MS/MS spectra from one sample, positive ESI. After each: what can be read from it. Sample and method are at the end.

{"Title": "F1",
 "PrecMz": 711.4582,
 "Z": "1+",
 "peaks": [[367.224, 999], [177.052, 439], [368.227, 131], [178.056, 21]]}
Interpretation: Ion formula probably C44H64NaO6+. Likely class: Prenol lipids. Estimated probability 0.72. Retention time: 7.4 min.
Peak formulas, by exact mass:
367.224 C22H32NaO3+
177.052 C8H10NaO3+

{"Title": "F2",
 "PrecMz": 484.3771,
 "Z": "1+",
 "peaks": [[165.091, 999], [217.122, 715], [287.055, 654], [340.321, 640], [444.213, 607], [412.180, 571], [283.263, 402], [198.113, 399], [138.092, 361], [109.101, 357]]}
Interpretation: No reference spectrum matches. Formula: undetermined. By mass alone: 165.091 C10H13O2+, 138.092 C8H12NO+, 109.101 C8H13+. Retention time: 7.4 min.

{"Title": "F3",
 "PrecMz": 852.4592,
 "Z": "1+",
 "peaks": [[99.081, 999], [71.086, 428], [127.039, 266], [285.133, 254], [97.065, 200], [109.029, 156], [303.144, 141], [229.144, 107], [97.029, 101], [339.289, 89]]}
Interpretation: Ion formula probably C40H70NO18+. This ion alone may not settle the call. Estimated probability 0.65. Retention time: 7.4 min.
Peak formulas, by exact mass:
339.289 C21H39O3+
303.144 C14H23O7+
285.133 C14H21O6+
229.144 C12H21O4+
127.039 C6H7O3+
109.029 C6H5O2+
99.081 C6H11O+
97.065 C6H9O+
97.029 C5H5O2+
71.086 C5H11+

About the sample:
Organism: Alternaria
Acquired on: Q Exactive
Time: 3 weeks
Method: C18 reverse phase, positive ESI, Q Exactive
Extract: ethyl acetate
Material: fungal culture extract
Title: Chemical and Genetic Fungal Diversity
Tags: LCMS, ALTERNARIA
